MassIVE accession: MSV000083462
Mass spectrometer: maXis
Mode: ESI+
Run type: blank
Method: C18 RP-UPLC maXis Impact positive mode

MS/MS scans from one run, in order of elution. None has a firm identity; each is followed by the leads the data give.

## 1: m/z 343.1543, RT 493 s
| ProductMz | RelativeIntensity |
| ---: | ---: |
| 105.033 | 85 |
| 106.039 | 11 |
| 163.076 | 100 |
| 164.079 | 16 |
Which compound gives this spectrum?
[M+H]+ of C20H22O5; best candidate, uncertain: Di(propylene glycol) dibenzoate, CC(COCC(C)OC(=O)c1ccccc1)OC(=O)c1ccccc1. Likely class: Benzene and substituted derivatives.
Ranked candidates for C20H22O5 [M+H]+: Di(propylene glycol) dibenzoate, CC(COCC(C)OC(=O)c1ccccc1)OC(=O)c1ccccc1 0.61; 2-(2-benzoyloxypropoxy)propyl benzoate, CC(COC(=O)c1ccccc1)OCC(C)OC(=O)c1ccccc1 0.11; 3-(3-benzoyloxypropoxy)propyl benzoate, O=C(OCCCOCCCOC(=O)c1ccccc1)c1ccccc1 0.10; 2-(1-benzoyloxypropan-2-yloxy)propyl benzoate, CC(COC(=O)c1ccccc1)OC(C)COC(=O)c1ccccc1 0.09; not listed 0.09
Peak formulas, by exact mass: 163.076 C10H11O2+ loss of C10H12O3; 105.033 C7H5O+

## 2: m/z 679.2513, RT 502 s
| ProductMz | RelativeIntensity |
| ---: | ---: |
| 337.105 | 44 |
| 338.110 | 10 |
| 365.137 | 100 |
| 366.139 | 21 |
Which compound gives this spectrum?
Tentative formulas, best first: C40H39O10+ 0.17.

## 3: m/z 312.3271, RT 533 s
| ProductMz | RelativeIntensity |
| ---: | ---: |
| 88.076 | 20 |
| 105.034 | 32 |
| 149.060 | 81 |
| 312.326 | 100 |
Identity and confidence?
Composition C20H42NO+; not identified further. This scan alone may not settle the call.

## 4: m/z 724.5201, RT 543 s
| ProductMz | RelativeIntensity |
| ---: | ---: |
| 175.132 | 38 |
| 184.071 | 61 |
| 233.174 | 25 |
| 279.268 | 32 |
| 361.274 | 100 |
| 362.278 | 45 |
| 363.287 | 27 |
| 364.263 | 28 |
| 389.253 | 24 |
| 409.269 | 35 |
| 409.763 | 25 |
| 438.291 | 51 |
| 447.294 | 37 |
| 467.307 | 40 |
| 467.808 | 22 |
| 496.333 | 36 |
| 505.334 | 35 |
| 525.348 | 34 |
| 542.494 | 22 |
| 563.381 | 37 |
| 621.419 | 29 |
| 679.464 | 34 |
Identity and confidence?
Best ion formula, uncertain: C41H75NO7P+. This scan alone may not settle the call.
Peak formulas, by exact mass: 679.464 C39H68O7P+ loss of C2H7N; 542.494 C36H64NO2+ loss of C5H11O5P; 505.334 C26H50O7P+; 409.269 C20H42O6P+; 363.287 C23H39O3+; 361.274 C23H37O3+; 279.268 C19H35O+; 233.174 C12H25O4+; 175.132 C9H19O3+

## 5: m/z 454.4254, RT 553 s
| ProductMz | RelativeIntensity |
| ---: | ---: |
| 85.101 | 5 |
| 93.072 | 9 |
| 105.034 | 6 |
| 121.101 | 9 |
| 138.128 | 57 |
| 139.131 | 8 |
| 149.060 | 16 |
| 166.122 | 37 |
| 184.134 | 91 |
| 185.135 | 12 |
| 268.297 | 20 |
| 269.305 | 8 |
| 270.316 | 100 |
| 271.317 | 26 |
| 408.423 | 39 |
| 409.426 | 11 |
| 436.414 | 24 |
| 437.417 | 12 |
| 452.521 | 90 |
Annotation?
Tentatively 10-(octadecylamino)-10-oxodecanoic acid, CCCCCCCCCCCCCCCCCCNC(=O)CCCCCCCCC(=O)O or a related isomer (C28H55NO3, [M+H]+). Likely class: Fatty Acyls.
Ranked candidates for C28H55NO3 [M+H]+: 10-(octadecylamino)-10-oxodecanoic acid, CCCCCCCCCCCCCCCCCCNC(=O)CCCCCCCCC(=O)O 0.66; not listed 0.34
Peak formulas, by exact mass: 436.414 C28H54NO2+ loss of H2O; 408.423 C27H54NO+ loss of CH2O2; 270.316 C18H40N+ loss of C10H16O3; 268.297 C18H38N+ loss of C10H18O3; 184.134 C10H18NO2+; 166.122 C10H16NO+; 138.128 C9H16N+; 121.101 C9H13+; 105.034 C7H5O+; 93.072 C7H9+; 85.101 C6H13+

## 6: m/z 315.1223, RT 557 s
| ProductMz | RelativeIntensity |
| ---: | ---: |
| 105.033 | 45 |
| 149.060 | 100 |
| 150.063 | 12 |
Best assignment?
Likely Diethylene glycol dibenzoate, O=C(OCCOCCOC(=O)c1ccccc1)c1ccccc1 or a close isomer (C18H18O5, [M+H]+).
Ranked candidates for C18H18O5 [M+H]+: Diethylene glycol dibenzoate, O=C(OCCOCCOC(=O)c1ccccc1)c1ccccc1 0.42; not listed 0.58
Peak formulas, by exact mass: 149.060 C9H9O2+ loss of C9H10O3; 105.033 C7H5O+

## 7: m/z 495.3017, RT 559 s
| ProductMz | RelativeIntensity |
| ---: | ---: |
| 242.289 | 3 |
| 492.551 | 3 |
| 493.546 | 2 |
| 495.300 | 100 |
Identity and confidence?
Composition C29H45NaO3P+; not identified further. This ion alone may not settle the call.

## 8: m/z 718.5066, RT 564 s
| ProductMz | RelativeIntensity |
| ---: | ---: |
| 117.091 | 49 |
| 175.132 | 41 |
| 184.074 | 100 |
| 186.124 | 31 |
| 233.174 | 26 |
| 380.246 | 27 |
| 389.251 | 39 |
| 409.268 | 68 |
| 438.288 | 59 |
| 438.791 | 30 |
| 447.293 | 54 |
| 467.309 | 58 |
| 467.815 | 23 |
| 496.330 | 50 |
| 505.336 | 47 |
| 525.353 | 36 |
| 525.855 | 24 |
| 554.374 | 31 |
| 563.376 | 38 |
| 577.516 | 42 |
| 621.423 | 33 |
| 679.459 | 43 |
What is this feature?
Tentative formulas, best first: C38H73NO9P+ 0.15.

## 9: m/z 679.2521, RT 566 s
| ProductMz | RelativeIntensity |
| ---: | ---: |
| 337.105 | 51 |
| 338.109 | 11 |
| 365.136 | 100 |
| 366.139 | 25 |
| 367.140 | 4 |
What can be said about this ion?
Tentative formulas, best first: C40H39O10+ 0.15.

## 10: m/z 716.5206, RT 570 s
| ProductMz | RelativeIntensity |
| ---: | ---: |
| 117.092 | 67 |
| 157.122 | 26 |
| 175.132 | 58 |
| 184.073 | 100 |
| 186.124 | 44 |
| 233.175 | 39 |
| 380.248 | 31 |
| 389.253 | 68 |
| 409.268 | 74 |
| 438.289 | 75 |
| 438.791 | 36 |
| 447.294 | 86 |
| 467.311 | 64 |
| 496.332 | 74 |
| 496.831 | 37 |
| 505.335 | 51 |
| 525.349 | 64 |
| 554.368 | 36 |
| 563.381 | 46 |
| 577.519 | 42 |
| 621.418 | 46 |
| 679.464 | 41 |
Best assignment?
Best ion formula, uncertain: C39H75NO8P+.
Peak formulas, by exact mass: 577.519 C37H69O4+ loss of C2H6NO4P; 505.335 C26H50O7P+; 467.311 C23H48O7P+; 233.175 C12H25O4+; 184.073 C5H15NO4P+; 175.132 C9H19O3+; 157.122 C9H17O2+; 117.092 C6H13O2+

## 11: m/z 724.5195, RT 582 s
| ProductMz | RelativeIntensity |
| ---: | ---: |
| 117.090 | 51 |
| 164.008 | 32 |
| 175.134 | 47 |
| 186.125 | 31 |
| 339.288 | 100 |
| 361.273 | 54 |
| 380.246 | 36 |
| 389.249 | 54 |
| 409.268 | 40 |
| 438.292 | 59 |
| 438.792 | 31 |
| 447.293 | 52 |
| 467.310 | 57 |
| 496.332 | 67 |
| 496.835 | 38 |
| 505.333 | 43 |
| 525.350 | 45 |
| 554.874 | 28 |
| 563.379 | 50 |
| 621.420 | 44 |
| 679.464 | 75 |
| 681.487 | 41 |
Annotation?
Best ion formula, uncertain: C41H75NO7P+. This scan alone may not settle the call.
Peak formulas, by exact mass: 681.487 C39H70O7P+ loss of C2H5N; 679.464 C39H68O7P+ loss of C2H7N; 505.333 C26H50O7P+; 467.310 C23H48O7P+; 409.268 C20H42O6P+; 361.273 C23H37O3+; 339.288 C21H39O3+; 175.134 C9H19O3+; 117.090 C6H13O2+

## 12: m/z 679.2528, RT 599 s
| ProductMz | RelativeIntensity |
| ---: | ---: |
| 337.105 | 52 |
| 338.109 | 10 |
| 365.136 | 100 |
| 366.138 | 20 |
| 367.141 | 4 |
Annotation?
Tentative formulas, best first: C40H39O10+ 0.14.

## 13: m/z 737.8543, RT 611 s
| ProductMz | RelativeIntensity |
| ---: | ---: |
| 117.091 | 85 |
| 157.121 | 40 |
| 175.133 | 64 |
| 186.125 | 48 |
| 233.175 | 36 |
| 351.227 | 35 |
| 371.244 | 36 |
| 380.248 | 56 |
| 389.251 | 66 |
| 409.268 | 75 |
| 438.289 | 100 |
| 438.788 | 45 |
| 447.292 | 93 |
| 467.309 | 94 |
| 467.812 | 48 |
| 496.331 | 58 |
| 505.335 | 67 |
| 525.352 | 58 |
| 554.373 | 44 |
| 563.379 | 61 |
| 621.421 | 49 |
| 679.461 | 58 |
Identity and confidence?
No confident match or formula.

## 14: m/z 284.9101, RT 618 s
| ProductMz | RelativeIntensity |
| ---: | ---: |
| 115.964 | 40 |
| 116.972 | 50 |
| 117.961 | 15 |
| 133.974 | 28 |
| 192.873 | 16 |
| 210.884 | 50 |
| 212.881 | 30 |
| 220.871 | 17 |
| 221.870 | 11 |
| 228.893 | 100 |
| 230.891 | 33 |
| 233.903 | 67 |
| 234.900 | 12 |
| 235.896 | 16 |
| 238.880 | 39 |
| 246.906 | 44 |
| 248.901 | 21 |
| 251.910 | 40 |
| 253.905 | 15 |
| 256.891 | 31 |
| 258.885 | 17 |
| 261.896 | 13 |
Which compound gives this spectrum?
Reads as inorganic or metal-containing ion.

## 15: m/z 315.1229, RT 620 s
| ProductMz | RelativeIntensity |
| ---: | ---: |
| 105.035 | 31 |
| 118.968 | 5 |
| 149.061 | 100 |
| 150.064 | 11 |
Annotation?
Likely Diethylene glycol dibenzoate, O=C(OCCOCCOC(=O)c1ccccc1)c1ccccc1 or a close isomer (C18H18O5, [M+H]+).
Ranked candidates for C18H18O5 [M+H]+: Diethylene glycol dibenzoate, O=C(OCCOCCOC(=O)c1ccccc1)c1ccccc1 0.42; not listed 0.58
Peak formulas, by exact mass: 149.061 C9H9O2+ loss of C9H10O3; 105.035 C7H5O+
